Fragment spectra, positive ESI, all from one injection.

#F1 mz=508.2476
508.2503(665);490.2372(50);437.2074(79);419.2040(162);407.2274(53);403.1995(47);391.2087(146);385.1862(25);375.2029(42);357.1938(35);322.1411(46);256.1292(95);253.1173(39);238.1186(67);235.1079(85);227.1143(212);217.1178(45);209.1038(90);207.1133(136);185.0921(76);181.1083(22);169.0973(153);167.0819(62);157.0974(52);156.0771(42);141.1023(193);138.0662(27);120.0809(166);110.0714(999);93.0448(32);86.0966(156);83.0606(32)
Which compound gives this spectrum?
Low-mass fragments fit 169.0973 C8H13N2O2+, 167.0819 C8H11N2O2+, 157.0974 C7H13N2O2+, 141.1023 C7H13N2O+, 120.0809 C8H10N+, 110.0714 C5H8N3+, 86.0966 C5H12N+. Commonly read as 120.0809 (phenylalanine immonium), 110.0714 (histidine immonium), 86.0966 (leucine or isoleucine immonium), though other structures fit. No confident formula. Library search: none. RT 1.7 min.

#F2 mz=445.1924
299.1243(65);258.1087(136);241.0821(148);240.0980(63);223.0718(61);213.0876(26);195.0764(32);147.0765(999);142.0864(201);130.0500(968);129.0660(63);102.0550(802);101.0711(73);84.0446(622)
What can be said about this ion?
Probably not a sample metabolite as such: magnesium adduct ion, MgC16H36NO9Cl+. (p = 0.55). RT 1.7 min.

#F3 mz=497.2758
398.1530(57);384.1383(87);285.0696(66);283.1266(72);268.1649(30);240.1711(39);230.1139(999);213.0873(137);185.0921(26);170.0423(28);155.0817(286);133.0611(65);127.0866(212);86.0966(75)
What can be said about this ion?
Low-mass fragments fit 155.0817 C7H11N2O2+, 127.0866 C6H11N2O+, 86.0966 C5H12N+. Ranked ion formulas (unconfirmed): C27H37N4O5+ 0.23. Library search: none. RT 1.8 min.

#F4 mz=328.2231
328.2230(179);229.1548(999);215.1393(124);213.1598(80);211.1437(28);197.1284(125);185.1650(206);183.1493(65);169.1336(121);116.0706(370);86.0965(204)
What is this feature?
C16H30N3O4+; most likely C16H29N3O4 as [M+H]+. No structure assigned. Likely class: Carboxylic acids and derivatives. (p = 1.00). RT 1.9 min.
Peaks: 328.2230: precursor; 229.1548: C11H21N2O3+ (C5H9NO lost); 215.1393: C10H19N2O3+; 213.1598: C11H21N2O2+; 197.1284: C10H17N2O2+; 185.1650: C10H21N2O+; 183.1493: C10H19N2O+; 169.1336: C9H17N2O+; 116.0706: C5H10NO2+; 86.0965: C5H12N+
Chance of each structure for C16H29N3O4 [M+H]+: 0.30 Val-Leu-Pro, CC(C)CC(NC(=O)C(N)C(C)C)C(=O)N1CCCC1C(=O)O; 0.11 Val-Ile-Pro, CCC(C)C(NC(=O)C(N)C(C)C)C(=O)N1CCCC1C(=O)O; 0.06 Diprotin B, CC(C)CC(NC(=O)C1CCCN1C(=O)C(N)C(C)C)C(=O)O; 0.03 Leu-Val-Pro, CC(C)CC(N)C(=O)NC(C(=O)N1CCCC1C(=O)O)C(C)C; 0.03 CCC(C)C(NC(=O)C1CCCN1C(=O)C(N)C(C)C)C(=O)O; 0.47 none of these

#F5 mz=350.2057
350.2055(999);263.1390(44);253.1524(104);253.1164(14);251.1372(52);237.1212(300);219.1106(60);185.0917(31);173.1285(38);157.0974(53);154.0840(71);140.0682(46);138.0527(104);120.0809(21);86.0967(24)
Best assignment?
C16H29N3NaO4+; most likely C16H29N3O4 as [M+Na]+. No structure assigned. (p = 0.78). RT 1.9 min.
Peaks: 350.2055: precursor; 263.1390: C14H19N2O3+ (C2H10NNaO lost); 253.1524: C11H22N2NaO3+ (C5H7NO lost); 253.1164: C10H18N2NaO4+ (C6H11N lost); 251.1372: C11H20N2NaO3+ (C5H9NO lost); 237.1212: C10H18N2NaO3+; 219.1106: C10H16N2NaO2+; 185.0917: C8H13N2O3+; 173.1285: C8H17N2O2+; 157.0974: C7H13N2O2+; 154.0840: C6H13NNaO2+; 140.0682: C5H11NNaO2+; 138.0527: C5H9NNaO2+; 120.0809: C8H10N+; 86.0967: C5H12N+

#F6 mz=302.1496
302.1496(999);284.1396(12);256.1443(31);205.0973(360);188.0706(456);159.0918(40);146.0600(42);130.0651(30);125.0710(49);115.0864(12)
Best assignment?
[M+H]+ of C16H19N3O3; a weak lead is prolyltryptophan, O=C(O)C(Cc1c[nH]c2ccccc12)NC(=O)C1CCCN1 or something close to it. Likely class: Carboxylic acids and derivatives. (p = 0.70). RT 1.9 min.
Peaks: 302.1496: precursor; 256.1443: C15H18N3O+ (CH2O2 lost); 205.0973: C11H13N2O2+ (C5H7NO lost); 188.0706: C11H10NO2+; 159.0918: C10H11N2+; 146.0600: C9H8NO+; 130.0651: C9H8N+; 125.0710: C6H9N2O+
Chance of each structure for C16H19N3O3 [M+H]+: 0.70 prolyltryptophan, O=C(O)C(Cc1c[nH]c2ccccc12)NC(=O)C1CCCN1; 0.30 none of these

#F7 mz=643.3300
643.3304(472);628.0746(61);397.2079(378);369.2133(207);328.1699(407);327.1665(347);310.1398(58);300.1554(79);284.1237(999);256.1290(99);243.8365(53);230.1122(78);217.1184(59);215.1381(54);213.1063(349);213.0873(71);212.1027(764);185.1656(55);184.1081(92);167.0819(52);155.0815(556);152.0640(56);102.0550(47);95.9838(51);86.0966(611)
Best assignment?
C28H47N6O11+; most likely C28H46N6O11 as [M+H]+. No structure assigned. Likely class: Polypeptides. A better scan would help confirm this. (p = 0.91). RT 1.9 min.
Peaks: 643.3304: precursor; 328.1699: C23H22NO+; 327.1665: C14H23N4O5+; 310.1398: C14H20N3O5+; 300.1554: C13H22N3O5+; 284.1237: C12H18N3O5+; 256.1290: C11H18N3O4+; 217.1184: C9H17N2O4+; 213.0873: C9H13N2O4+; 212.1027: C9H14N3O3+; 185.1656: C10H21N2O+; 184.1081: C8H14N3O2+; 167.0819: C8H11N2O2+; 155.0815: C7H11N2O2+; 102.0550: C4H8NO2+; 86.0966: C5H12N+

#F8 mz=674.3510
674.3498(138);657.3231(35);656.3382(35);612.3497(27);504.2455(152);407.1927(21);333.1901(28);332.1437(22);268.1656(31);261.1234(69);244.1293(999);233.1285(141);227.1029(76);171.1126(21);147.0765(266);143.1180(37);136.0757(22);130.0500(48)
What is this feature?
C30H49N7NaO9+; most likely C30H49N7O9 as [M+Na]+. No structure assigned. Likely class: Polypeptides. This ion alone may not settle the call. (p = 0.87). RT 1.9 min.
Peaks: 674.3498: precursor; 261.1234: C14H17N2O3+; 244.1293: C10H18N3O4+; 233.1285: C13H17N2O2+; 227.1029: C10H15N2O4+; 147.0765: C5H11N2O3+; 130.0500: C5H8NO3+

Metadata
Species: Bacillus subtilis
Acquired on: Q Exactive
Preparation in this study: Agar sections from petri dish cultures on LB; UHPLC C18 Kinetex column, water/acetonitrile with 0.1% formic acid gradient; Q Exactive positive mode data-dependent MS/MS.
Run details: time: 96 h; medium: LB agar; genotype: wild type
Data set: Pseud Bac timecourse 2
Repository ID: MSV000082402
